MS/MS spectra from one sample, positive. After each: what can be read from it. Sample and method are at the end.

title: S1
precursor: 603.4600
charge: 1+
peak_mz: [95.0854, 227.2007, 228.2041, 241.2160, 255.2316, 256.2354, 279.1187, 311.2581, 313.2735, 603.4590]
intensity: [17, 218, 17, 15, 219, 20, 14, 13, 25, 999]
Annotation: Tentative composition C35H64NaO6+. Retention time: 9.4 min.
Fragment ions: 95.0854 C7H11+; 227.2007 C14H27O2+; 241.2160 C15H29O2+; 255.2316 C16H31O2+; 279.1187 C13H20NaO5+; 311.2581 C19H35O3+; 313.2735 C19H37O3+; 603.4590 precursor

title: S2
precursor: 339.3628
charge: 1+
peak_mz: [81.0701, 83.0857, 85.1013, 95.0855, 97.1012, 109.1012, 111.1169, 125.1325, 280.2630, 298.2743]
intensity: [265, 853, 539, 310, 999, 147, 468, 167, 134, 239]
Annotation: Ion C23H47O+, likely [M+H]+ of C23H46O; structure open. Retention time: 9.4 min.
Fragment ions: 81.0701 C6H9+; 83.0857 C6H11+; 85.1013 C6H13+; 95.0855 C7H11+; 97.1012 C7H13+; 109.1012 C8H13+; 111.1169 C8H15+; 125.1325 C9H17+

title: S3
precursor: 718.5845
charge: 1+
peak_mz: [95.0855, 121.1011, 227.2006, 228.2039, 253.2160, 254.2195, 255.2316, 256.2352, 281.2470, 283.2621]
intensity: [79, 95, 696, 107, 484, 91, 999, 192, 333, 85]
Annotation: Low-mass fragments fit 95.0855 C7H11+. Tentative formulas, best first: C40H80NO9+ 0.36; C39H81N3O6P+ 0.17. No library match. Retention time: 9.4 min.

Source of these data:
Listed for the study as a whole: Homo sapiens, Propionibacterium acnes
Acquired on: Q Exactive
Preparation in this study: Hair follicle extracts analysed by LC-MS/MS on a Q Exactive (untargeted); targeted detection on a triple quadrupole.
Project: hair follicles propimycin detection
